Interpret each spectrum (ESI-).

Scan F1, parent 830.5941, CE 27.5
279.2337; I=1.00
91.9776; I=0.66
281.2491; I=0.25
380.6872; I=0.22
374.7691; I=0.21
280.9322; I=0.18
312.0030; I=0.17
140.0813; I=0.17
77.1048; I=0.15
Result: Likely the lipid PC 36:2 (C44H84NO8P, [M+HCOO]-). Much of the strong signal is not assigned to this ion. RT 16.1 min.

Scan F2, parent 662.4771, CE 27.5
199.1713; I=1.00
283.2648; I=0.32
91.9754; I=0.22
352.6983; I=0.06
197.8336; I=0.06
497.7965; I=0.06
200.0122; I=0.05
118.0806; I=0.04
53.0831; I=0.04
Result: Fragments: 283.2648 C18H35O2-, 200.0122 C7H7NO4P-, 199.1713 C12H23O2-. Likely the lipid PE 30:0 (C35H70NO8P, [M-H]-). RT 9.2 min.

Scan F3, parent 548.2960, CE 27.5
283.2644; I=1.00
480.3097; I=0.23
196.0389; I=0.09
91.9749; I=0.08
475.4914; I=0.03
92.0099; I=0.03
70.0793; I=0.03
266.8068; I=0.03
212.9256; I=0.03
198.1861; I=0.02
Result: Tentative formulas, best first: C26H47NO9P-, score 0.34. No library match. RT 4.1 min.

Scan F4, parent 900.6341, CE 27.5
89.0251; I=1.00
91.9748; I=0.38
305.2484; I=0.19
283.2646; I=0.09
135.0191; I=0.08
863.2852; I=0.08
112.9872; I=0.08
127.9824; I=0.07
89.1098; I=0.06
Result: By mass alone: 89.1098 C4H13N2-, 89.0251 C3H5O3-. Often a marker: 89.0251 (lactate); isomers are possible. Formula: undetermined. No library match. RT 11.8 min.

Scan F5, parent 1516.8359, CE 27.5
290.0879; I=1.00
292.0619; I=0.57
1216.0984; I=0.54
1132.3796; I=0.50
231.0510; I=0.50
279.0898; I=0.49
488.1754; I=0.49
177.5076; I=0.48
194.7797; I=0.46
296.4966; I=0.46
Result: [M-H]- of C71H127N3O31; a weak lead is CCCCCCCCCCCCCC=CC(O)C(COC1OC(CO)C(OC2OC(CO)C(OC3OC(CO)C(O)C(OC4OC(CO)C(O)C(OC5(C(=O)O)CC(O)C(NC(C)=O)C(C(O)C(O)CO)O5)C4NC(C)=O)C3O)C(O)C2O)C(O)C1O)NC(=O)CCCCCCCCCCCCCCC or something close to it. Likely class: Sphingolipids. RT 7.1 min.
Structure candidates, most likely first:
  GM1 d18:1/16:0, CCCCCCCCCCCCCC=CC(O)C(COC1OC(CO)C(OC2OC(CO)C(OC3OC(CO)C(O)C(OC4OC(CO)C(O)C(O)C4O)C3NC(C)=O)C(OC3(C(=O)O)CC(O)C(NC(C)=O)C(C(O)C(O)CO)O3)C2O)C(O)C1O)NC(=O)CCCCCCCCCCCCCCC as [M-H]-: 0.28
  GD3 d18:1/18:0, CCCCCCCCCCCCCC=CC(O)C(COC1OC(CO)C(OC2OC(CO)C(O)C(OC3(C(=O)O)CC(O)C(NC(C)=O)C(C(O)C(CO)OC4(C(=O)O)CC(O)C(NC(C)=O)C(C(O)C(O)CO)O4)O3)C2O)C(O)C1O)NC(=O)CCCCCCCCCCCCCCCCC as [M+HCOO]-: 0.09
  GM1b d18:0/16:1, CCCCCCCCCC=CCCCCC(=O)NC(COC1OC(CO)C(OC2OC(CO)C(OC3OC(CO)C(O)C(OC4OC(CO)C(O)C(OC5(C(=O)O)CC(O)C(NC(C)=O)C(C(O)C(O)CO)O5)C4O)C3NC(C)=O)C(O)C2O)C(O)C1O)C(O)CCCCCCCCCCCCCCC as [M-H]-: 0.08
  CCCCCCCCCCCCCC=CC(O)C(COC1OC(CO)C(OC2OC(CO)C(OC3OC(CO)C(O)C(OC4OC(CO)C(O)C(OC5(C(=O)O)CC(O)C(NC(C)=O)C(C(O)C(O)CO)O5)C4NC(C)=O)C3O)C(O)C2O)C(O)C1O)NC(=O)CCCCCCCCCCCCCCC as [M-H]-: 0.05
  not listed: 0.50

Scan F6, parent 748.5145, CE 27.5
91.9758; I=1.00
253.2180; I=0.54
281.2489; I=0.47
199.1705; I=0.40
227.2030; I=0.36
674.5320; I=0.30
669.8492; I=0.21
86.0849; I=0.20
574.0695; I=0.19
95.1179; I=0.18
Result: Peaks explained: 281.2489 C18H33O2-, 253.2180 C16H29O2-. Likely the lipid PC 30:1 (C38H74NO8P, [M+HCOO]-). RT 7.7 min.

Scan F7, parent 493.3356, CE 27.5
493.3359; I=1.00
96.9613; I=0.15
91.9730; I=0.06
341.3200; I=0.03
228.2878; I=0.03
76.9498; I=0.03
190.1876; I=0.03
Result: Fragments: 341.3200 C25H41-, 96.9613 HO4S-. [M-H]- of C29H50O4S; a weak lead is beta-Sitosteryl sulfate, CCC(CCC(C)C1CCC2C3CC=C4CC(OS(=O)(=O)O)CCC4(C)C3CCC12C)C(C)C or something close to it. RT 5.8 min.
Structure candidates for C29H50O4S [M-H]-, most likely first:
  beta-Sitosteryl sulfate, CCC(CCC(C)C1CCC2C3CC=C4CC(OS(=O)(=O)O)CCC4(C)C3CCC12C)C(C)C: 0.23
  CCC(CCC(C)C1CCC2C3=CCC4CC(OS(=O)(=O)O)CCC4(C)C3CCC21C)C(C)C: 0.10
  CC(C)CCCC(C)C1CCC2(C)C3CC=C4CC(OS(=O)(=O)O)CCC4(C)C3(C)CCC12C: 0.07
  CCC(CCC(C)C1CCC2C3C=CC4CC(OS(=O)(=O)O)CCC4(C)C3CCC12C)C(C)C: 0.05
  not listed: 0.55

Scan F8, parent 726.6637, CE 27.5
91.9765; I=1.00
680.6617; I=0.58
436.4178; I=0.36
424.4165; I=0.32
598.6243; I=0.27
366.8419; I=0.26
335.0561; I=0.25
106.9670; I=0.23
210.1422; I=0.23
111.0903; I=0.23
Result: Mass differences fit CH2O2 to 680.6617. Ion formula probably C44H88NO6-. Likely class: Sphingolipids. RT 18.1 min.

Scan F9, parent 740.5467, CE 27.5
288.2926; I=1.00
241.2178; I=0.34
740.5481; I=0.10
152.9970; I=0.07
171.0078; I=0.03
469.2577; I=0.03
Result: Tentative formulas, best first: C38H79NO10P-, score 0.49. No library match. RT 9.0 min.

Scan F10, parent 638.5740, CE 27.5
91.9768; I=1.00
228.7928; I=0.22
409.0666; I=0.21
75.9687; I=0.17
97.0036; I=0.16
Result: Likely inorganic or metal-containing ion. RT 15.2 min.

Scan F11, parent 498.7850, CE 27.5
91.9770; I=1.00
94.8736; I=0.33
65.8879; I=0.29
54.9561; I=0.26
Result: Likely inorganic or metal-containing ion. RT 36.8 min.

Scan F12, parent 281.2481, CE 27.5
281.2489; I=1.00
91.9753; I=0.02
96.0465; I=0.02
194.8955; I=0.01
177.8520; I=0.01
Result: Ion formula probably C18H33O2-. RT 3.9 min.

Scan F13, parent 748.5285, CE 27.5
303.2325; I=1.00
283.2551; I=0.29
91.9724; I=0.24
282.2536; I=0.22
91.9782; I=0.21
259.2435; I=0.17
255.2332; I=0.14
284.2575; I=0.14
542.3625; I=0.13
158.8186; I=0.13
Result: Main product ions: 542.3625 C29H53NO6P-, 303.2325 C20H31O2-, 259.2435 C19H31-, 255.2332 C16H31O2-. Likely the lipid PE O-38:6 (C43H76NO7P, [M-H]-). RT 10.6 min.

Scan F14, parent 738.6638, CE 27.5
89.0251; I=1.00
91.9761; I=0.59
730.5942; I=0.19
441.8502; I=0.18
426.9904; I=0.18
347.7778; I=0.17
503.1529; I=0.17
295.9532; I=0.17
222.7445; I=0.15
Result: By mass alone: 89.0251 C3H5O3-. Often a marker: 89.0251 (lactate); isomers are possible. Tentative formulas, best first: C45H88NO6-, score 0.17. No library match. RT 18.1 min.

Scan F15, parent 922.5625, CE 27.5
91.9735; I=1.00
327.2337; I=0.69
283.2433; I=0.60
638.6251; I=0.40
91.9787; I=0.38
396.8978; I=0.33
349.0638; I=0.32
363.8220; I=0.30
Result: Ion formula probably C53H81NO10P-. Much of the strong signal is not assigned to this ion. RT 6.9 min.

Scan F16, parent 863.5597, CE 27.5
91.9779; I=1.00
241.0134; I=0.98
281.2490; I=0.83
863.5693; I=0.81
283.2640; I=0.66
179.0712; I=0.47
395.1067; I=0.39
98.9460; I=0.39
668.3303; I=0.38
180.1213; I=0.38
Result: Fragments: 283.2640 C18H35O2-, 281.2490 C18H33O2-. Ion formula probably C45H84O13P-. RT 11.3 min.

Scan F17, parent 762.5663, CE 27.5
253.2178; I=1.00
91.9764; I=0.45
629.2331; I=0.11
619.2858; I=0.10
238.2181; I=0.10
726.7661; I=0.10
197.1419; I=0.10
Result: Likely formula C39H78NO7P ([M+CH3COO]-, ion C41H81NO9P-). Likely class: Glycerophospholipids. RT 10.4 min.

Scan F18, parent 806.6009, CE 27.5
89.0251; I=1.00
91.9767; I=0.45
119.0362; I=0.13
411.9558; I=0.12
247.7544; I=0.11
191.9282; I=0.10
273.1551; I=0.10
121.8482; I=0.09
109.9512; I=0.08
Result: Peaks explained: 119.0362 C4H7O4-, 89.0251 C3H5O3-. Likely the lipid HexCer 36:0;O4 (C42H83NO10, [M+HCOO]-). RT 8.2 min.

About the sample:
Organism: Mus musculus
Mass spectrometer: Thermo Q Exactive Orbitrap
Medium: linoleic acid-enriched diet
Treatment: dimethyl fumarate
Material: blood plasma
Run details: diet: LA; sample source: Plasma
Project: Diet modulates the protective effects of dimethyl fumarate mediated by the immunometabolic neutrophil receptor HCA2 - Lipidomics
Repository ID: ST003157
